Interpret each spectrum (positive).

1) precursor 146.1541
58.0661, 19 "C3H8N+ (loss of C5H12O)"; 72.0815, 25 "C4H10N+ (loss of C4H10O)"; 86.0972, 34 "C5H12N+ (loss of C3H8O)"; 100.1126, 20 "C6H14N+ (loss of C2H6O)"; 104.1074, 30 "C5H14NO+ (loss of C3H6)"; 128.1071, 36; 146.1537, 100 "precursor"
Ion C8H20NO+, likely [M+H]+ of C8H19NO; structure open. Estimated probability 0.85. The spectrum may be mixed. Retention time: 4.9 min.

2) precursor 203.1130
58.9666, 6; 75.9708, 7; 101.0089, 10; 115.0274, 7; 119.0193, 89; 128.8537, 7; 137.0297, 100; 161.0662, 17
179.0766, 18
Reads as magnesium adduct ion (MgC8H19O4+). Estimated probability 0.80. Retention time: 4.9 min.

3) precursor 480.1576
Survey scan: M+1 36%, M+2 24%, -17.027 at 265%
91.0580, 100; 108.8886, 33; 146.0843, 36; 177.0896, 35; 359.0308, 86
Likely siloxane background ion. A better scan would help confirm this. Estimated probability 0.93. Retention time: 4.9 min.

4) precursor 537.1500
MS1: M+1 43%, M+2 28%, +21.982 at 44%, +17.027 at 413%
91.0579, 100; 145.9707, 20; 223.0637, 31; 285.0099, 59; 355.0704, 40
Likely siloxane background ion. A better scan would help confirm this. Estimated probability 0.93. Retention time: 4.9 min.

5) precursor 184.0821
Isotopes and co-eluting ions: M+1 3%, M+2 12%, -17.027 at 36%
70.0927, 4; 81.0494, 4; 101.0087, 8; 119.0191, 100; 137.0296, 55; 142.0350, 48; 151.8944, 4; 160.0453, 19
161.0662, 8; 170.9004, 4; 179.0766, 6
Reads as magnesium adduct ion (MgC7H14NO3+). Estimated probability 0.67. Retention time: 4.9 min.

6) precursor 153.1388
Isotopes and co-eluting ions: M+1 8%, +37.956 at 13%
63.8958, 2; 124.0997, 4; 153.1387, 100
Composition C9H17N2+; not identified further. A better scan would help confirm this. Estimated probability 0.97. Retention time: 5.0 min.

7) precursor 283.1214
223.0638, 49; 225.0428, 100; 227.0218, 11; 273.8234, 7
Likely siloxane background ion. Estimated probability 0.95. Retention time: 5.0 min.

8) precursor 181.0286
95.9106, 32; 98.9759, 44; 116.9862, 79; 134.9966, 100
Likely inorganic or metal-containing ion. Estimated probability 0.65. Retention time: 5.0 min.

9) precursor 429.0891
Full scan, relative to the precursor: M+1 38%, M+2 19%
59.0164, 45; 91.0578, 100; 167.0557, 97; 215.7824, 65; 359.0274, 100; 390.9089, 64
Likely siloxane background ion. A better scan would help confirm this. Estimated probability 0.93. Retention time: 5.0 min.

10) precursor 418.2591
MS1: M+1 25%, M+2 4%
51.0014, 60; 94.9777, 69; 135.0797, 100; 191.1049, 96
Tentative composition C24H36NO5+. A better scan would help confirm this. Retention time: 5.0 min.

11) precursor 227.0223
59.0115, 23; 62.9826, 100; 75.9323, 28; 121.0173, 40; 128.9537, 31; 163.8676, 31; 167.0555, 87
Likely siloxane background ion. Estimated probability 0.95. The spectrum may be mixed. Retention time: 5.0 min.

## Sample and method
Source: Homo sapiens
Instrument: Thermo Scientific Q Exactive Orbitrap
Sample: time: 1 month after transplantation; material: cerebrospinal fluid; method: lipidomics positive mode; treatment: intracerebroventricular transplantation of allogeneic neural stem cells; clinical group: secondary progressive multiple sclerosis; time group: FU1
Title: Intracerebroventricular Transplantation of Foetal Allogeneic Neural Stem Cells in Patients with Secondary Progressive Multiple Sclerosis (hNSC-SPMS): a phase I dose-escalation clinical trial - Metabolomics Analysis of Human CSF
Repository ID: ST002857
